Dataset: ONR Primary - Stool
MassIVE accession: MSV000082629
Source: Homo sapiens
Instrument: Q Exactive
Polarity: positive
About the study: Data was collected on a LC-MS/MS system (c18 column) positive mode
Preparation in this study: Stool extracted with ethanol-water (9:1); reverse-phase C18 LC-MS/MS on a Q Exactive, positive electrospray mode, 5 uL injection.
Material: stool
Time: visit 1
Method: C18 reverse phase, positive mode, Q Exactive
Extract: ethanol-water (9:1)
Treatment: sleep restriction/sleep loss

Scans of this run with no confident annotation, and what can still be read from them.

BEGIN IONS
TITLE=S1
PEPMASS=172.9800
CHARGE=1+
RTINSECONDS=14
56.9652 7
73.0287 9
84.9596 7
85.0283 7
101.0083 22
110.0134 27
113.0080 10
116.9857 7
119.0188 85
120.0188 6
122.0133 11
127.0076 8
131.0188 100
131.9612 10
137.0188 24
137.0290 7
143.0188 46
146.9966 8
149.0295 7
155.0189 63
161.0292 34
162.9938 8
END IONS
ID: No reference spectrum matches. No formula scored well.

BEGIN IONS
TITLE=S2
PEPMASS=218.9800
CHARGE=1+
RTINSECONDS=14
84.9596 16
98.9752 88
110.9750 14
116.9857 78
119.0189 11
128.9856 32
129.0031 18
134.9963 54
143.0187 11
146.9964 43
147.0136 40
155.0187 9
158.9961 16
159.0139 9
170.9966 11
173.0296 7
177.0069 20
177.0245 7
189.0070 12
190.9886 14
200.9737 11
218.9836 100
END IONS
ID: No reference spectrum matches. No formula scored well.

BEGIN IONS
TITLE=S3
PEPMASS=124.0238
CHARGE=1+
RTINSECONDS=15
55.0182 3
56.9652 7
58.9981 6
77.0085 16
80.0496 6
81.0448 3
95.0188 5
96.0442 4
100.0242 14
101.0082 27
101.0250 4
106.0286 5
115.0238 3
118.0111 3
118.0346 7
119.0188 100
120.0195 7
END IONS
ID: Reads as magnesium adduct ion (MgC4H6NO2+). (p = 0.91)

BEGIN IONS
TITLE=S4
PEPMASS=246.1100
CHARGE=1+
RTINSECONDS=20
70.0654 8 C4H8N+
84.0811 7 C5H10N+
90.0548 7 C3H8NO2+
98.9753 6
100.0755 6 C5H10NO+
101.0597 6 C5H9O2+
116.9858 4
119.0188 5
128.0708 4 C6H10NO2+
132.0766 34 C4H10N3O2+
140.0819 6 C6H10N3O+
146.9964 2
182.1171 7
184.0719 5 C7H10N3O3+ (C2H6O2 lost)
185.0296 8
186.0306 3
186.0872 30 C7H12N3O3+ (C2H4O2 lost)
200.1279 4
210.1118 8
228.0978 8 C9H14N3O4+ (H2O lost)
228.1222 3
246.1082 100 C9H16N3O5+ (precursor)
END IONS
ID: Tentative composition C9H16N3O5+. (p = 0.85)

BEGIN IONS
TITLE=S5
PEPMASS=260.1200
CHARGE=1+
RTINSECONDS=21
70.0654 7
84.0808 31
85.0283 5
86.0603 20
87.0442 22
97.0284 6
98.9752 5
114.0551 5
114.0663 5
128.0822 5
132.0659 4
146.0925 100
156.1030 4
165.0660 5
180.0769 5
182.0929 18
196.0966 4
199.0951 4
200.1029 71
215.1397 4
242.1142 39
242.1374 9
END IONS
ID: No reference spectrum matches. No formula scored well. Small ions: 146.0925 C5H12N3O2+, 87.0442 C4H7O2+, 86.0603 C4H8NO+, 70.0654 C4H8N+.

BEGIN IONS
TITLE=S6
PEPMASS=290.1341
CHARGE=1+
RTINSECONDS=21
84.0807 4 C5H10N+
85.0283 2 C4H5O2+
86.0602 4 C4H8NO+
87.0439 6 C4H7O2+
99.0440 2 C5H7O2+
116.0704 2 C5H10NO2+
126.0549 2 C6H8NO2+
143.0188 4
144.0652 2 C6H10NO3+
145.0338 2
146.0923 17 C5H12N3O2+
155.0191 2
159.0277 13
168.0776 2
182.0923 2 C8H12N3O2+
185.0293 2
191.0398 2
200.1036 11 C8H14N3O3+ (C3H6O3 lost)
212.1032 2 C9H14N3O3+ (C2H6O3 lost)
272.1227 10
272.1499 2
290.1338 100 C11H20N3O6+ (precursor)
END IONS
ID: Composition C11H20N3O6+; not identified further. A better scan would help confirm this. (p = 0.90)

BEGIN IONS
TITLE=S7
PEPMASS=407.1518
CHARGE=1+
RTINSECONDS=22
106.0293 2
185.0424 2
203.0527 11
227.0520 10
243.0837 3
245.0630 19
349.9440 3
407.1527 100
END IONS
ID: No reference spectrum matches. Tentative formulas, best first: C15H28NaO11+, score 0.59. The first would be C15H28O11 as [M+Na]+. If C15H28NaO11+: main product ions: 245.0630 C8H14NaO7+, 243.0837 C9H16NaO6+, 227.0520 C8H12NaO6+, 203.0527 C6H12NaO6+, 185.0424 C6H10NaO5+.

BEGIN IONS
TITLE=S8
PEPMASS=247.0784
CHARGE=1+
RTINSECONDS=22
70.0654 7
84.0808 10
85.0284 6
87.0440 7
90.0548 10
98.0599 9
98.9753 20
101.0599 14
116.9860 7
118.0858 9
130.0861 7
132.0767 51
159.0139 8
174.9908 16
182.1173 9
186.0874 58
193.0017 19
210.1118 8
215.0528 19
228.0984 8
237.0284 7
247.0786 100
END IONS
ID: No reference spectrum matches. No formula scored well. Precursor loses CH4O to 215.0528. Small ions: 101.0599 C5H9O2+, 98.0599 C5H8NO+, 90.0548 C3H8NO2+, 87.0440 C4H7O2+, 85.0284 C4H5O2+, 84.0808 C5H10N+.
